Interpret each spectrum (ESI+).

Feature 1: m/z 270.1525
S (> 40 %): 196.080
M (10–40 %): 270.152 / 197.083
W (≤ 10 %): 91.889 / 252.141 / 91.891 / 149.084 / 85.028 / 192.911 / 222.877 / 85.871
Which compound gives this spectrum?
Candidate ion formulas, none certain: C14H24NO2S+ 0.56. Top candidate: [M+H]+ of C14H23NO2S. Under C14H24NO2S+: main product ions: 196.080 C10H14NOS+, 85.028 C4H5O2+. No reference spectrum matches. Retention 164 s.

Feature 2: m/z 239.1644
S (> 40 %): 123.081 [C8H11O+ (C6H12O2 lost)]
M (10–40 %): 121.101 [C9H13+ (C5H10O3 lost)] / 101.060 [C5H9O2+ (C9H14O lost)] / 105.034 [C7H5O+ (C7H18O2 lost)] / 163.076
W (≤ 10 %): 100.112 / 124.084 / 239.163 [C14H23O3+ precursor] / 181.123 [C11H17O2+ (C3H6O lost)] / 163.112 [C11H15O+ (C3H8O2 lost)] / 109.102 [C8H13+ (C6H10O3 lost)] / 89.060 / 122.105 / 60.081 / 135.117 [C10H15+ (C4H8O3 lost)] / 211.931 / 146.060 / 111.080 [C7H11O+ (C7H12O2 lost)]
Which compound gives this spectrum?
Likely formula C14H22O3 ([M+H]+, ion C14H23O3+). Estimated probability 0.88. Retention 224 s.
Chance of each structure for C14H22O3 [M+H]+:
- 2-[(3S,4R)-4-methyl-2-oxo-3-(3-oxobutyl)cyclohexyl]propanal, CC(=O)CCC1C(=O)C(C(C)C=O)CCC1C: 0.11
- CC(=O)CC=C=C1C(C)(C)CC(O)CC1(C)O: 0.03
- other: 0.86

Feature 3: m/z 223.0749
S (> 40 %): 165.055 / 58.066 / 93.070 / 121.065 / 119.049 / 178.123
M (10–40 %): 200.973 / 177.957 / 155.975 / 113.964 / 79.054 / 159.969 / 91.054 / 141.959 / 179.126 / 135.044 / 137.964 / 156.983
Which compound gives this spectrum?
Fragments with one fitting formula: 121.065 C8H9O+, 93.070 C7H9+, 91.054 C7H7+, 79.054 C6H7+, 58.066 C3H8N+. Formula: undetermined. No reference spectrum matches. Retention 139 s.

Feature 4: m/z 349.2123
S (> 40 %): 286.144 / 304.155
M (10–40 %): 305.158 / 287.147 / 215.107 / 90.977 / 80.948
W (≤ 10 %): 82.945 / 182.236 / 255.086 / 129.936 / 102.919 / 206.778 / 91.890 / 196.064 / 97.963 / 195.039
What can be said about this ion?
Neutral losses: C2H7N to 304.155. Candidate ion formulas, none certain: C19H29N2O4+ 0.30. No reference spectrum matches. Retention 188 s.

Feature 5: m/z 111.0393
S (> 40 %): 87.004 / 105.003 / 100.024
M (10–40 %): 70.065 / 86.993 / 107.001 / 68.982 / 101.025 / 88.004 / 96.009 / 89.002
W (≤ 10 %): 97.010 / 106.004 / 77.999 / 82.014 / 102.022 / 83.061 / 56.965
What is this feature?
Formula: undetermined. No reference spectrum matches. Retention 245 s.

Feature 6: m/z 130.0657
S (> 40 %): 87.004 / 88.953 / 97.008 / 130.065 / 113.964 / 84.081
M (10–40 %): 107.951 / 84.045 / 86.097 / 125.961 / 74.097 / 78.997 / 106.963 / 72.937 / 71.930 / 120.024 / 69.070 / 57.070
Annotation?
Ion formula probably C9H8N+. The call may need more than this one scan. Some main peaks are unassigned, so the spectrum may be mixed. Retention 158 s.

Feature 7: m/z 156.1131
S (> 40 %): 110.072 [C5H8N3+ (C2H6O lost)] / 69.045 [C3H5N2+ (C4H9NO lost)]
M (10–40 %): 97.076 [C5H9N2+ (C2H5NO lost)] / 114.103 [C5H12N3+ (C2H2O lost)] / 111.092 [C6H11N2+ (CH3NO lost)] / 138.103 [C7H12N3+ (H2O lost)] / 112.087 [C5H10N3+ (C2H4O lost)] / 70.065 [C4H8N+ (C3H6N2O lost)] / 85.076 [C4H9N2+ (C3H5NO lost)] / 98.097 [C6H12N+ (CH2N2O lost)]
W (≤ 10 %): 72.081 [C4H10N+ (C3H4N2O lost)] / 113.107 [C6H13N2+ (HNCO lost)] / 139.123 / 87.055 [C3H7N2O+ (C4H7N lost)] / 87.092 [C4H11N2+ (C3H3NO lost)] / 140.119 / 111.075 / 156.113 [C7H14N3O+ precursor]
What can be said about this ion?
Likely formula C7H13N3O ([M+H]+, ion C7H14N3O+). Estimated probability 0.85. Retention 475 s.

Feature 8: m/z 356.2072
S (> 40 %): 163.148 [C12H19+ (C6H11NO6 lost)] / 356.207 [C18H30NO6+ precursor]
M (10–40 %): 90.977 / 89.060 [C4H9O2+] / 220.935 / 164.152 / 338.197 [C18H28NO5+ (H2O lost)] / 91.889 / 133.087 [C6H13O3+]
W (≤ 10 %): 107.086 [C8H11+] / 288.921 / 80.948 / 63.078 / 264.330 / 197.938 / 58.919
Identity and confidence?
Ion formula probably C18H30NO6+. Estimated probability 0.58. Retention 181 s.
Chance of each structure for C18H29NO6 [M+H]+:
- CC12CC3CC(C)(C1)CC(NC1OC(C(=O)O)C(O)C(O)C1O)(C3)C2: 0.45
- other: 0.55

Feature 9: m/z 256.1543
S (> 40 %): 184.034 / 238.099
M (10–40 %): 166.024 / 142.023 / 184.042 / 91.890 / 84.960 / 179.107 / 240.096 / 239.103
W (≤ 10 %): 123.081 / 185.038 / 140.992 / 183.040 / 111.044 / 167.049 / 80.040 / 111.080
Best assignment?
Fragments with one fitting formula: 123.081 C8H11O+, 111.080 C7H11O+, 111.044 C6H7O2+. Formula: undetermined. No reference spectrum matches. Retention 192 s.

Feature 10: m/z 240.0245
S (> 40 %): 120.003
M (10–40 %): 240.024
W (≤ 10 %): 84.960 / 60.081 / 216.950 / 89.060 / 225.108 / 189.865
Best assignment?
Candidate ion formulas, none certain: C10H11NO2PS+ 0.11. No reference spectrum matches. Retention 151 s.

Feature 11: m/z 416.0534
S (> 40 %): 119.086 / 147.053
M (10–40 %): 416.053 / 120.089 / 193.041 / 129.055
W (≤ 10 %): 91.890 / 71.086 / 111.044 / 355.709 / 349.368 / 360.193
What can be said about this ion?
Fragments with one fitting formula: 129.055 C6H9O3+, 119.086 C9H11+, 111.044 C6H7O2+, 71.086 C5H11+. Candidate ion formulas, none certain: C16H13F3N3O5S+ 0.19. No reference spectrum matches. Retention 295 s.
